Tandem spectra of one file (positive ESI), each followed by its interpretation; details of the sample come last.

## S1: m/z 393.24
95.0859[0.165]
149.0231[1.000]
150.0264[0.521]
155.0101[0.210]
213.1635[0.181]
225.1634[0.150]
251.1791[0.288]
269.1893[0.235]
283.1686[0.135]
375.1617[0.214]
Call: Small ions: 95.0859 C7H11+. No confident formula. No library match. RT 45.8 min.

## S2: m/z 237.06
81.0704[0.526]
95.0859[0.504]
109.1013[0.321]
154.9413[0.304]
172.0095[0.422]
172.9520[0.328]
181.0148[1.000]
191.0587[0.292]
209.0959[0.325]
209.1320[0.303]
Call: Small ions: 95.0859 C7H11+. No confident formula. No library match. RT 46.5 min.

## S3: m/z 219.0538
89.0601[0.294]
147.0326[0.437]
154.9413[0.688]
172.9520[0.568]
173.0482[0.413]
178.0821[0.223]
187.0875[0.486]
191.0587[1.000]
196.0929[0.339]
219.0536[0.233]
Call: Small ions: 89.0601 C4H9O2+. Often a marker: 89.0601 (polyethylene glycol unit); isomers are possible. No confident formula. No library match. RT 46.5 min.

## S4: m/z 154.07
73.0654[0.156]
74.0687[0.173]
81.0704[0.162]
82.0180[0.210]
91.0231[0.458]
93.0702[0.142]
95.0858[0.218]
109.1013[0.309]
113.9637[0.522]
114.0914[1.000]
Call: Small ions: 95.0858 C7H11+, 93.0702 C7H9+. No confident formula. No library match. RT 46.5 min.

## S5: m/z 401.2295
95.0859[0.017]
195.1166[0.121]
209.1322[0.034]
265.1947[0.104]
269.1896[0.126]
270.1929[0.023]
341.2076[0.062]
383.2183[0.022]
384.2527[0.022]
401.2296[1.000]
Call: No confident formula. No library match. RT 47.0 min.

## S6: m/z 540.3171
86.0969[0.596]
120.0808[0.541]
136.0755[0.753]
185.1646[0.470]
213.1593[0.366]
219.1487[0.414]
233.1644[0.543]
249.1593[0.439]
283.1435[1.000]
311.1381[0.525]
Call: Small ions: 136.0755 C8H10NO+, 120.0808 C8H10N+. Often a marker: 136.0755 (tyrosine immonium), 120.0808 (phenylalanine immonium); isomers are possible. No confident formula. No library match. RT 45.5 min.

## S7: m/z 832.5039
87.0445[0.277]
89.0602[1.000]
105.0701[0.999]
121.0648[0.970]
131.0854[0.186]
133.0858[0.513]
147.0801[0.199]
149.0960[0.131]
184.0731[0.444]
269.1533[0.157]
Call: Small ions: 149.0960 C10H13O+, 133.0858 C6H13O3+, 131.0854 C10H11+, 121.0648 C8H9O+, 105.0701 C8H9+. Often a marker: 133.0858 (polyethylene glycol unit); isomers are possible. No confident formula. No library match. RT 45.8 min.

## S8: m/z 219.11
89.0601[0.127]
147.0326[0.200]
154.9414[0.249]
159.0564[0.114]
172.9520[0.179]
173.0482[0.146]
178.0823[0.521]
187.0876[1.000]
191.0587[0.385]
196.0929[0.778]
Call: No confident formula. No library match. RT 46.1 min.

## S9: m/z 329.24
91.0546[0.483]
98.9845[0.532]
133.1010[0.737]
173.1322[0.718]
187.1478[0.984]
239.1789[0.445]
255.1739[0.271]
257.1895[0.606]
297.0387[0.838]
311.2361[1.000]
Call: Small ions: 91.0546 C7H7+. Often a marker: 91.0546 (benzyl or tropylium); isomers are possible. No confident formula. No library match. RT 45.5 min.

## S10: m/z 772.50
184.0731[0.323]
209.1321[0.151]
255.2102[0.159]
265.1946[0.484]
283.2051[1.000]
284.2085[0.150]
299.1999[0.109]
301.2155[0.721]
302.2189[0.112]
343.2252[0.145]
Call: No confident formula. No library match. RT 47.3 min.

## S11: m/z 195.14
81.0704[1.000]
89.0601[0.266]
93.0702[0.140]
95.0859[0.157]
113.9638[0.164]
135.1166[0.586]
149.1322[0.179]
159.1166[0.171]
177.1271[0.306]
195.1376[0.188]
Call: Small ions: 95.0859 C7H11+, 93.0702 C7H9+. No confident formula. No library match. RT 46.7 min.

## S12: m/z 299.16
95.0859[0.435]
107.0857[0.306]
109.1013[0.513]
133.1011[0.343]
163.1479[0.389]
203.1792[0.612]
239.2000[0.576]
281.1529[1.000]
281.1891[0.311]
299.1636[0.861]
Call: Small ions: 163.1479 C12H19+, 133.1011 C10H13+, 109.1013 C8H13+, 107.0857 C8H11+, 95.0859 C7H11+. No confident formula. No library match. RT 45.5 min.

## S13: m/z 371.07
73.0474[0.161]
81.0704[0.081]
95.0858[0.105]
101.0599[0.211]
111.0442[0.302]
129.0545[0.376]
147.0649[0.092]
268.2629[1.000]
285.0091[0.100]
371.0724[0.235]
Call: Small ions: 147.0649 C6H11O4+, 129.0545 C6H9O3+, 111.0442 C6H7O2+, 101.0599 C5H9O2+, 95.0858 C7H11+. No confident formula. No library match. RT 45.5 min.

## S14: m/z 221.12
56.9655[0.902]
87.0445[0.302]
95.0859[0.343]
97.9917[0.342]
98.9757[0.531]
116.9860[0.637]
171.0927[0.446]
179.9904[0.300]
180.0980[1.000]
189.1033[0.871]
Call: No confident formula. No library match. RT 45.9 min.

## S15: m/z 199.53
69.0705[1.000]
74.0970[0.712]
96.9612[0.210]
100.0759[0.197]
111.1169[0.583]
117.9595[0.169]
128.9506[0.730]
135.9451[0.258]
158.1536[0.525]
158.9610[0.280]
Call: No confident formula. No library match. RT 46.5 min.

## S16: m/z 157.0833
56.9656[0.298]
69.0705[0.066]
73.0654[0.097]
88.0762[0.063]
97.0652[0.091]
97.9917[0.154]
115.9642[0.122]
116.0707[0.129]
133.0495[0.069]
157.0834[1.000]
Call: Small ions: 116.0707 C5H10NO2+. No confident formula. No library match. RT 45.8 min.

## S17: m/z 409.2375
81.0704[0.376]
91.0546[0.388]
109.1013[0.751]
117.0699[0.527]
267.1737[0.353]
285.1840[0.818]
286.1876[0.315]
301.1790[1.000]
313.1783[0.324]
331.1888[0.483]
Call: Small ions: 117.0699 C9H9+, 109.1013 C8H13+, 91.0546 C7H7+. Often a marker: 91.0546 (benzyl or tropylium); isomers are possible. No confident formula. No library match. RT 45.6 min.

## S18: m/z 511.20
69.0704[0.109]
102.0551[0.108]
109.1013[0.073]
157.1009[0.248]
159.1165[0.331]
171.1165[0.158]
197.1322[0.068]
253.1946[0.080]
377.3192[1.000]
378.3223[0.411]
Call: Small ions: 171.1165 C13H15+, 159.1165 C12H15+, 157.1009 C12H13+, 109.1013 C8H13+, 102.0551 C4H8NO2+. No confident formula. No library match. RT 46.9 min.

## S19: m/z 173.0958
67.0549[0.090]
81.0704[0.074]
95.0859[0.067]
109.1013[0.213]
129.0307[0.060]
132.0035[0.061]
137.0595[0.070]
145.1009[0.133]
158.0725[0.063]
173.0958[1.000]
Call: Small ions: 145.1009 C11H13+, 109.1013 C8H13+, 95.0859 C7H11+. No confident formula. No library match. RT 46.2 min.

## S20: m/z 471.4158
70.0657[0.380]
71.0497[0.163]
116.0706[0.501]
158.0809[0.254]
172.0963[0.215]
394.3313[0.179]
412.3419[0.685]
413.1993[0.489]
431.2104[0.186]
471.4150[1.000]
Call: Small ions: 172.0963 C8H14NO3+, 158.0809 C7H12NO3+, 116.0706 C5H10NO2+. No confident formula. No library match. RT 45.6 min.

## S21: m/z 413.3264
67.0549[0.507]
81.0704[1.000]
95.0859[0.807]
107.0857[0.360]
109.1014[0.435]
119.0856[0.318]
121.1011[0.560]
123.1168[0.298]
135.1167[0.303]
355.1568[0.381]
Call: Small ions: 135.1167 C10H15+, 123.1168 C9H15+, 119.0856 C9H11+, 109.1014 C8H13+, 107.0857 C8H11+, 95.0859 C7H11+. No confident formula. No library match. RT 46.4 min.

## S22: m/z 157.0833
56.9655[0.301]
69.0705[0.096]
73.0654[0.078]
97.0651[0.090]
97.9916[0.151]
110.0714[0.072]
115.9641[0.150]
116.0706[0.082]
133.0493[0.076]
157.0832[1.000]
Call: Small ions: 116.0706 C5H10NO2+, 110.0714 C5H8N3+. Often a marker: 110.0714 (histidine immonium); isomers are possible. No confident formula. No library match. RT 45.5 min.

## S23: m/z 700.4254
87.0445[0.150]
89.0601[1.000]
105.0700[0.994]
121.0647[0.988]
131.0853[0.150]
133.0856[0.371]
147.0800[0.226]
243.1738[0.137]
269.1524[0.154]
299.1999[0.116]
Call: Small ions: 147.0800 C10H11O+, 133.0856 C6H13O3+, 131.0853 C10H11+, 121.0647 C8H9O+, 105.0700 C8H9+, 89.0601 C4H9O2+. Often a marker: 133.0856 (polyethylene glycol unit), 89.0601 (polyethylene glycol unit); isomers are possible. No confident formula. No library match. RT 46.2 min.

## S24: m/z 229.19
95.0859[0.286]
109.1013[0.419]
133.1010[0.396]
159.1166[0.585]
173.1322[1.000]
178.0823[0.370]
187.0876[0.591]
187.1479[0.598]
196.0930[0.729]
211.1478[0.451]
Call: Small ions: 109.1013 C8H13+, 95.0859 C7H11+. No confident formula. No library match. RT 46.1 min.

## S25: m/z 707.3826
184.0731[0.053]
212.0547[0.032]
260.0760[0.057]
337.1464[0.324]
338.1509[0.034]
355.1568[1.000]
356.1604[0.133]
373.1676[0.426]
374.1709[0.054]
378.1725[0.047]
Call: No confident formula. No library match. RT 46.0 min.

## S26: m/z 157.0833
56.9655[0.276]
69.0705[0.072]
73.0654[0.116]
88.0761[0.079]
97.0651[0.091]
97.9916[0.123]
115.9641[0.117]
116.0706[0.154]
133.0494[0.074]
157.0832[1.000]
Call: Small ions: 116.0706 C5H10NO2+. No confident formula. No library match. RT 46.5 min.

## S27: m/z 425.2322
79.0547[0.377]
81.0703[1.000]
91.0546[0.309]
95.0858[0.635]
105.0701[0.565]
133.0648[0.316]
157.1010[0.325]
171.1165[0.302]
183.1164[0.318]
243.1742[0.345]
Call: Small ions: 171.1165 C13H15+, 157.1010 C12H13+, 105.0701 C8H9+, 95.0858 C7H11+, 91.0546 C7H7+. Often a marker: 91.0546 (benzyl or tropylium); isomers are possible. No confident formula. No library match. RT 45.6 min.

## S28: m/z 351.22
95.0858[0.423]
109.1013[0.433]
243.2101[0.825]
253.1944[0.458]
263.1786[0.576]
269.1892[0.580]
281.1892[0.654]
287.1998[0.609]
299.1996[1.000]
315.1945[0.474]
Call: Small ions: 109.1013 C8H13+, 95.0858 C7H11+. No confident formula. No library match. RT 46.0 min.

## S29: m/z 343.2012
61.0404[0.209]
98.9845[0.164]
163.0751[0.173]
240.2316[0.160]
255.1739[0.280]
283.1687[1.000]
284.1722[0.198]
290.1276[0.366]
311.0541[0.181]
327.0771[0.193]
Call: No confident formula. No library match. RT 46.3 min.

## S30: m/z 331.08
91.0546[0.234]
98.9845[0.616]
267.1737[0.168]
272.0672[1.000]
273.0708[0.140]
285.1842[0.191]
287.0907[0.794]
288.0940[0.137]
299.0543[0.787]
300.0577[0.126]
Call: Small ions: 91.0546 C7H7+. Often a marker: 91.0546 (benzyl or tropylium); isomers are possible. No confident formula. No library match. RT 46.2 min.

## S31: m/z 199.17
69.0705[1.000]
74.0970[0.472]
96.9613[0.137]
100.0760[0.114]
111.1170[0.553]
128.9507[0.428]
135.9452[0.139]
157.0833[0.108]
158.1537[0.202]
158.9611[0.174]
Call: Small ions: 111.1170 C8H15+. No confident formula. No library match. RT 46.7 min.

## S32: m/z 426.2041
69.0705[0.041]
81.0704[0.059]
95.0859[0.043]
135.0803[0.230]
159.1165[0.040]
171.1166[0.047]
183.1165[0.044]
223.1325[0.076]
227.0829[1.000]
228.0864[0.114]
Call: Small ions: 135.0803 C9H11O+. No confident formula. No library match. RT 46.8 min.

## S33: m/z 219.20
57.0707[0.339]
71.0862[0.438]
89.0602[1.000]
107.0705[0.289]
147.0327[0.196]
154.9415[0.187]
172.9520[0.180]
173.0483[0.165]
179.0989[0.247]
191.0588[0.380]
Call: No confident formula. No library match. RT 46.9 min.

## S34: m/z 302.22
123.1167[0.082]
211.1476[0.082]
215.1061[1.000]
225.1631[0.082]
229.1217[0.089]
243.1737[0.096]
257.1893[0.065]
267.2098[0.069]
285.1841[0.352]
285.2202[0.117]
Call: Small ions: 123.1167 C9H15+. No confident formula. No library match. RT 46.2 min.

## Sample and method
Organism or sample type: Aspergillus wentii
Acquired on: Q Exactive
Study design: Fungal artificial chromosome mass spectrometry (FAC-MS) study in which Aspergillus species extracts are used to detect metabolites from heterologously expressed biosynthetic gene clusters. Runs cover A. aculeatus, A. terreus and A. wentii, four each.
Project: FAC-MS A terreus
MassIVE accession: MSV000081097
